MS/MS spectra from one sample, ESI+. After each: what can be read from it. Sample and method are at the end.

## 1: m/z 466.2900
- Very strong, 50-100%: 169.026; 337.274
- Strong, 20-50%: 113.000
- Medium, 5-20%: 81.070 [C6H9+]; 83.086 [C6H11+]; 93.070 [C7H9+]; 95.086 [C7H11+]; 107.086 [C8H11+]; 109.101 [C8H13+]; 121.102 [C9H13+]; 263.237 [C18H31O+]
- Weak, 0-5%: 79.055; 91.054; 97.065; 97.101 [C7H13+]; 105.070; 119.086; 123.117; 133.101 [C10H13+]; 135.117; 137.133; 147.117; 161.133; 187.037; 245.227
Interpretation: Tentative composition C20H46NNaO7P+. This ion alone may not settle the call. Elutes at 5.2 min.

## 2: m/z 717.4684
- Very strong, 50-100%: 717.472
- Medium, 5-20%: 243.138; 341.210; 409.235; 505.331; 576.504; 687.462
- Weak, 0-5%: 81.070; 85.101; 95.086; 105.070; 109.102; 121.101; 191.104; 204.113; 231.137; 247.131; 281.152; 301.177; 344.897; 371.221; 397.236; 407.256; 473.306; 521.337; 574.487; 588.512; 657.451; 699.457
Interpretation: Neutral losses: H2O to 699.457. Low-mass fragments fit 121.101 C9H13+, 109.102 C8H13+, 105.070 C8H9+, 95.086 C7H11+, 85.101 C6H13+, 81.070 C6H9+. Elutes at 5.3 min.

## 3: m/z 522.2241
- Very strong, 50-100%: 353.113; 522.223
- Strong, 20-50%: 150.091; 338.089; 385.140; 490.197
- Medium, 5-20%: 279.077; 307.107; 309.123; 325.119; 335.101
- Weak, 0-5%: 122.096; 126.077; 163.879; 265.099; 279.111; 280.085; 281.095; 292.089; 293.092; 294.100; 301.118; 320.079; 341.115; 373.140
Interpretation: Ranked ion formulas (unconfirmed): C28H32N3O7+ 0.30. Neutral losses: CH4O to 490.197. Low-mass fragments fit 150.091 C9H12NO+. Elutes at 4.7 min.

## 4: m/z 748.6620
- Very strong, 50-100%: 81.070 [C6H9+]; 95.086 [C7H11+]
- Strong, 20-50%: 93.070 [C7H9+]; 105.070 [C8H9+]; 107.086 [C8H11+]; 109.101 [C8H13+]; 119.086 [C9H11+]; 121.101 [C9H13+]; 133.101 [C10H13+]; 149.133 [C11H17+]; 161.132 [C12H17+]
- Medium, 5-20%: 123.117 [C9H15+]; 135.117 [C10H15+]; 137.133 [C10H17+]; 147.031; 147.117 [C11H15+]; 159.117 [C12H15+]; 163.148 [C12H19+]; 173.133 [C13H17+]; 175.148 [C13H19+]; 189.164 [C14H21+]; 201.164 [C15H21+]; 203.178; 514.173; 553.223
Interpretation: Tentative composition C50H86NO3+. Elutes at 6.4 min.

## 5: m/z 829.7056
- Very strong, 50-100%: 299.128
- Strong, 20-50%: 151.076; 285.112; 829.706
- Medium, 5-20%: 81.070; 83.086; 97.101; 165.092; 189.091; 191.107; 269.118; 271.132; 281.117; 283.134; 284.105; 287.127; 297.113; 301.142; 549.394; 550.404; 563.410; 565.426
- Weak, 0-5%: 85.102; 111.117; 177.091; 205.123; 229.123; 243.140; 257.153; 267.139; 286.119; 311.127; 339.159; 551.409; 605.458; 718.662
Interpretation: Low-mass fragments fit 165.092 C10H13O2+, 97.101 C7H13+, 83.086 C6H11+, 81.070 C6H9+. Elutes at 6.7 min.

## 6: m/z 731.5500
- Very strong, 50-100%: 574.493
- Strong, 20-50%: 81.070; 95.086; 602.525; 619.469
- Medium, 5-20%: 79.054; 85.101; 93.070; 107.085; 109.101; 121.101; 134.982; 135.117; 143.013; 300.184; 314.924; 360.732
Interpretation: Low-mass fragments fit 135.117 C10H15+, 121.101 C9H13+, 109.101 C8H13+, 107.085 C8H11+, 95.086 C7H11+, 93.070 C7H9+, 85.101 C6H13+, 81.070 C6H9+, 79.054 C6H7+. Elutes at 6.8 min.

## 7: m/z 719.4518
- Very strong, 50-100%: 719.451 [C42H64NaO8+ precursor]
- Strong, 20-50%: 204.112
- Medium, 5-20%: 137.058; 243.136 [C14H20NaO2+]; 277.179 [C17H25O3+]; 397.235 [C23H34NaO4+]; 589.448 [C36H61O6+]
- Weak, 0-5%: 80.068; 84.040; 138.010; 157.799; 231.175 [C16H23O+]; 237.113 [C13H17O4+]; 237.928; 362.715; 367.227 [C24H31O3+]; 372.114; 393.242 [C26H33O3+]; 489.302 [C32H41O4+]; 507.307 [C30H44NaO5+]; 523.304; 539.905; 676.776
Interpretation: Tentative composition C42H64NaO8+. This scan alone may not settle the call. Elutes at 5.1 min.

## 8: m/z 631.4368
- Very strong, 50-100%: 163.112; 181.122
- Strong, 20-50%: 85.065; 93.070; 105.070; 107.086; 119.086; 121.101; 125.060; 133.101; 145.101; 165.091; 221.154; 631.439
- Medium, 5-20%: 81.070; 91.054; 95.049; 95.086; 97.065; 109.101; 111.081; 123.080; 131.086; 135.117; 147.080; 147.117; 151.075; 157.101; 159.117; 161.096; 169.101; 171.117; 175.148; 183.116; 197.132; 207.139
Interpretation: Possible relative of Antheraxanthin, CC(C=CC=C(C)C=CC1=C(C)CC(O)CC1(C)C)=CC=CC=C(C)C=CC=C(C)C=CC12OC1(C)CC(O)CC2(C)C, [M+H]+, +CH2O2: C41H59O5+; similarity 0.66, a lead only. Ranked ion formulas (unconfirmed): C41H59O5+ 0.78. Top candidate: [M+H]+ of C41H58O5. Assuming C41H59O5+: assigned ions: 221.154 C14H21O2+, 207.139 C13H19O2+, 197.132 C15H17+, 183.116 C14H15+, 181.122 C11H17O2+, 175.148 C13H19+, 171.117 C13H15+, 169.101 C13H13+, 165.091 C10H13O2+, 163.112 C11H15O+, 161.096 C11H13O+, 159.117 C12H15+, 157.101 C12H13+, 151.075 C9H11O2+, 147.117 C11H15+, 147.080 C10H11O+, 145.101 C11H13+, 135.117 C10H15+, 133.101 C10H13+, 131.086 C10H11+, 125.060 C7H9O2+, 123.080 C8H11O+, 121.101 C9H13+, 119.086 C9H11+, 111.081 C7H11O+, 109.101 C8H13+, 107.086 C8H11+, 105.070 C8H9+, 97.065 C6H9O+, 95.086 C7H11+, 95.049 C6H7O+, 93.070 C7H9+, 91.054 C7H7+, 85.065 C5H9O+, 81.070 C6H9+. Elutes at 5.5 min.

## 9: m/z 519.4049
- Very strong, 50-100%: 203.070 [C12H11O3+]
- Strong, 20-50%: 205.086 [C12H13O3+]; 469.369 [C31H49O3+ (CH6O2 lost)]
- Medium, 5-20%: 95.086 [C7H11+]; 165.091 [C10H13O2+]; 167.071 [C9H11O3+]; 175.076 [C11H11O2+]; 177.091 [C11H13O2+]; 235.097 [C13H15O4+]; 237.112 [C13H17O4+]; 427.356 [C29H47O2+ (C3H8O3 lost)]; 501.394 [C32H53O4+ (H2O lost)]
- Weak, 0-5%: 81.070; 105.929; 142.034; 191.068; 203.107 [C13H15O2+]; 217.086 [C13H13O3+]; 221.083; 245.119
Interpretation: Ion C32H55O5+, likely [M+H]+ of C32H54O5; structure open. Elutes at 6.6 min.

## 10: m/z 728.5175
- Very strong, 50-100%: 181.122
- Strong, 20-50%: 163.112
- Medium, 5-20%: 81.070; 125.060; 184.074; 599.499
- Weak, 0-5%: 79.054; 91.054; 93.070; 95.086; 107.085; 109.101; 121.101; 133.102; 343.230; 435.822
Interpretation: Low-mass fragments fit 163.112 C11H15O+, 125.060 C7H9O2+, 81.070 C6H9+. Elutes at 5.2 min.

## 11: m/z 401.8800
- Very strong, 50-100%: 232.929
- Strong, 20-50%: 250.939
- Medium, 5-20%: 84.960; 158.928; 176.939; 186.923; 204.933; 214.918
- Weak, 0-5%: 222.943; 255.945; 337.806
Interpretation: Likely inorganic or metal-containing ion. Elutes at 7.8 min.

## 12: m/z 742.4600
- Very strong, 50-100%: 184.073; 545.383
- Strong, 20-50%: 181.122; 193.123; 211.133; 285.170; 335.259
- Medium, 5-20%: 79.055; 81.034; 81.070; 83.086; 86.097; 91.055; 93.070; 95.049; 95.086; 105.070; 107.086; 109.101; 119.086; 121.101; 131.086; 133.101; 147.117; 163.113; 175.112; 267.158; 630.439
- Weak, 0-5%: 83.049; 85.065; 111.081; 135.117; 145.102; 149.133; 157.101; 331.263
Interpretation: Low-mass fragments fit 147.117 C11H15+, 133.101 C10H13+, 131.086 C10H11+, 121.101 C9H13+, 119.086 C9H11+, 109.101 C8H13+, 107.086 C8H11+, 105.070 C8H9+, 95.086 C7H11+, 95.049 C6H7O+, 93.070 C7H9+, 91.055 C7H7+, 86.097 C5H12N+, 83.086 C6H11+, 81.070 C6H9+, 81.034 C5H5O+, 79.055 C6H7+. Elutes at 5.3 min.

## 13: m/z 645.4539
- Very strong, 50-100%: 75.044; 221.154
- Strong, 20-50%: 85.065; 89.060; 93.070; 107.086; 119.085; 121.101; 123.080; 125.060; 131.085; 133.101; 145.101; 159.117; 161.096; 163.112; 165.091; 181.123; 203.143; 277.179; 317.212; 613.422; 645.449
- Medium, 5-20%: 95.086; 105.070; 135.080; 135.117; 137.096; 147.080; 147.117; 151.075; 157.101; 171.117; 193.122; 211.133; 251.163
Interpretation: Ranked ion formulas (unconfirmed): C42H61O5+ 0.24. Low-mass fragments fit 171.117 C13H15+, 163.112 C11H15O+, 159.117 C12H15+, 157.101 C12H13+, 147.117 C11H15+, 145.101 C11H13+, 137.096 C9H13O+, 135.117 C10H15+, 135.080 C9H11O+, 133.101 C10H13+, 131.085 C10H11+, 125.060 C7H9O2+, 123.080 C8H11O+, 121.101 C9H13+, 119.085 C9H11+, 107.086 C8H11+, 105.070 C8H9+, 95.086 C7H11+, 93.070 C7H9+, 89.060 C4H9O2+, 85.065 C5H9O+, 75.044 C3H7O2+. Commonly read as 89.060 (polyethylene glycol unit), though other structures fit. Elutes at 5.3 min.

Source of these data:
Source: Cucumis melo
Mass spectrometer: Q Exactive
Study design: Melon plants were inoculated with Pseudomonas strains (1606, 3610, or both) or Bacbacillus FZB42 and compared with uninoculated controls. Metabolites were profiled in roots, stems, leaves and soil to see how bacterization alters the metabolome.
Material: leaf 6
Treatment: Pseudomonas 3610
Data set: bacterized plants
Accession: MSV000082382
